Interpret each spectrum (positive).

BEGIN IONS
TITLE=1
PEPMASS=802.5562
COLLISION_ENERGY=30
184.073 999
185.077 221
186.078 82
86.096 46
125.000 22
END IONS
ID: Best ion formula, uncertain: C43H81NO10P+. The spectrum may be mixed. tR 6.2 min.
Peaks:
86.096 C5H12N+
184.073 C5H15NO4P+

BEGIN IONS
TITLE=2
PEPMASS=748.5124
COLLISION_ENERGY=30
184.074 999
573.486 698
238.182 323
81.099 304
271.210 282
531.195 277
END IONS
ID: Ion C39H75NO10P+, likely [M+H]+ of C39H74NO10P; structure open. Estimated probability 0.75. tR 6.2 min.
Peaks:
184.074 C5H15NO4P+
573.486 C37H65O4+

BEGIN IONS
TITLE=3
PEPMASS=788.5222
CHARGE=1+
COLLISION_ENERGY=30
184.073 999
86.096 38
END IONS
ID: Best ion formula, uncertain: C45H75NO8P+. tR 6.2 min.
Peaks:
184.073 C5H15NO4P+

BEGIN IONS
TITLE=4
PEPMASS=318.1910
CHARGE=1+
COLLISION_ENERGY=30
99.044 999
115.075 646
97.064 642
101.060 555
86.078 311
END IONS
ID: Best ion formula, uncertain: C15H28NO6+. Estimated probability 0.80. tR 6.2 min.
Peaks:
97.064 C6H9O+
99.044 C5H7O2+
101.060 C5H9O2+
115.075 C6H11O2+

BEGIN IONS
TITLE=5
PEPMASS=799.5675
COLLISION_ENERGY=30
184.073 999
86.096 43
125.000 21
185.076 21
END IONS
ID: Probably PC 36:4;O, C44H80NO9P, as [M+H]+. The selected precursor is its M+1 isotope peak. Estimated probability 0.88. tR 6.2 min.

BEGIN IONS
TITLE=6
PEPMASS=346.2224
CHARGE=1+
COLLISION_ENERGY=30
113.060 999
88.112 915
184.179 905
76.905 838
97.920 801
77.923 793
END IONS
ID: Best ion formula, uncertain: C17H32NO6+. This scan alone may not settle the call. Much of the strong signal is not assigned to this ion. tR 6.2 min.

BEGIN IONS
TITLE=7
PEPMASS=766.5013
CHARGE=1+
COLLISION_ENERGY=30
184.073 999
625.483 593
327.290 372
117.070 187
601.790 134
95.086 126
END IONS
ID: Best ion formula, uncertain: C42H73NO9P+. Estimated probability 0.75. tR 6.2 min.
Peaks:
95.086 C7H11+
117.070 C9H9+
184.073 C5H15NO4P+
625.483 C40H65O5+

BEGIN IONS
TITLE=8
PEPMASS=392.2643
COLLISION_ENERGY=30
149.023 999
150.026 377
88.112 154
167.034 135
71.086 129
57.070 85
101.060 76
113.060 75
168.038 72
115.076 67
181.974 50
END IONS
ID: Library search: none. No confident formula. Low-mass fragments fit 101.060 C5H9O2+, 88.112 C5H14N+, 71.086 C5H11+, 57.070 C4H9+. The spectrum may be mixed. tR 6.2 min.

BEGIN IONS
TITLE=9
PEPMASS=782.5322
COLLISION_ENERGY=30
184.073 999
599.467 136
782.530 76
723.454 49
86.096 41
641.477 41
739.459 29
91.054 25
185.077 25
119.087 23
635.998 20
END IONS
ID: Best ion formula, uncertain: C43H77NO9P+. tR 6.2 min.
Peaks:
86.096 C5H12N+
184.073 C5H15NO4P+
599.467 C38H63O5+
641.477 C40H65O6+
782.530 C43H77NO9P+ (precursor)

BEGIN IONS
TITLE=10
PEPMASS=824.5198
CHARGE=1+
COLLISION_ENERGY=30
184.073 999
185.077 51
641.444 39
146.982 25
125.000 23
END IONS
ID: Best ion formula, uncertain: C46H76NNaO8P+. This scan alone may not settle the call. Estimated probability 0.85. The spectrum may be mixed. tR 6.2 min.

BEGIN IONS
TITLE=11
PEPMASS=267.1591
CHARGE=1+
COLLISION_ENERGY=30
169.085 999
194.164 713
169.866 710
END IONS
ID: Best ion formula, uncertain: C15H23O4+. The spectrum may be mixed. tR 6.2 min.

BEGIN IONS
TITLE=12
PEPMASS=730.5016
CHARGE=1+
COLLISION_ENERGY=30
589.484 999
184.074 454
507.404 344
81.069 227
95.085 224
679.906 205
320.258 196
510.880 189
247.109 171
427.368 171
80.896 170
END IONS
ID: Ion formula C39H73NO9P+; adduct and structure open. Estimated probability 0.94. tR 6.2 min.
Peaks:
81.069 C6H9+
95.085 C7H11+
184.074 C5H15NO4P+
247.109 C11H20O4P+
320.258 C20H34NO2+
507.404 C31H55O5+

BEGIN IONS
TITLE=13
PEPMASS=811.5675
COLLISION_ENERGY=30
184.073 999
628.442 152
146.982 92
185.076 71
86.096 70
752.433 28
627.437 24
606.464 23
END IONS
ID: Best ion formula, uncertain: C45H81NO9P+. tR 6.2 min.

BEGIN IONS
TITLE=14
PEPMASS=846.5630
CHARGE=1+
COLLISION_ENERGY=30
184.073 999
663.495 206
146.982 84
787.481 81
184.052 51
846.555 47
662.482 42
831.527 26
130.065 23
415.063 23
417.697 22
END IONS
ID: Best ion formula, uncertain: C46H82NNaO9P+. Another ion of the same compound would help confirm this. Estimated probability 0.79. tR 6.2 min.
Peaks:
146.982 C2H5NaO4P+
846.555 C46H82NNaO9P+ (precursor)

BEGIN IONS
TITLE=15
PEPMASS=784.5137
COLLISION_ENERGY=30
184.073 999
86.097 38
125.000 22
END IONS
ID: Tentatively the lipid PC 34:5;O2 (C42H74NO10P, [M+H]+). Estimated probability 0.62. The spectrum may be mixed. tR 6.2 min.
Peaks:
184.073 C5H15NO4P+

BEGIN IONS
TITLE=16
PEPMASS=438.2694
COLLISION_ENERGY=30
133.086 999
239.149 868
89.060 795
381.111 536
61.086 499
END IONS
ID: Best ion formula, uncertain: C20H40NO9+. This spectrum alone may not be enough to confirm it. Estimated probability 0.78. The spectrum may be mixed. tR 6.2 min.
Peaks:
89.060 C4H9O2+
133.086 C6H13O3+
239.149 C10H23O6+

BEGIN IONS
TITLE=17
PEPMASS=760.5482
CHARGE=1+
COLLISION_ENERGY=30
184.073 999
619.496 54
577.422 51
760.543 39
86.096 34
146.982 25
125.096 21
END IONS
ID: Best ion formula, uncertain: C41H79NO9P+. Estimated probability 0.71. tR 6.2 min.
Peaks:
184.073 C5H15NO4P+
577.422 C31H62O7P+
760.543 C41H79NO9P+ (precursor)

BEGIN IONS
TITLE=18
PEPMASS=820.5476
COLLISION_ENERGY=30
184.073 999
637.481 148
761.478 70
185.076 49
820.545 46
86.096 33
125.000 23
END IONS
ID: Probably PC 38:7;O, C46H78NO9P, as [M+H]+. Estimated probability 0.87. tR 6.2 min.
Peaks:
184.073 C5H15NO4P+
820.545 C46H79NO9P+ (precursor)

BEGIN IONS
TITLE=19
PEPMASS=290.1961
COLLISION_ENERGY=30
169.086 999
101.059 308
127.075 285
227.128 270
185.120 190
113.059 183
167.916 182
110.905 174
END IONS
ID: Ion C14H28NO5+, likely [M+NH4]+ of C14H24O5; structure open. Much of the strong signal is not assigned to this ion. The spectrum may be mixed. tR 6.2 min.

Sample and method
Organism or sample type: Caenorhabditis elegans
MS platform: Thermo Orbitrap ID-X Tribrid
Method: positive mode lipidomics, C18
Time: day 1 adult
Genotype: wild type
Medium: NGM plates with OP50, 51 mM NaCl
Material: whole worms (day 1 adults)
Run details: sample source: C.Elegans tissue
Study: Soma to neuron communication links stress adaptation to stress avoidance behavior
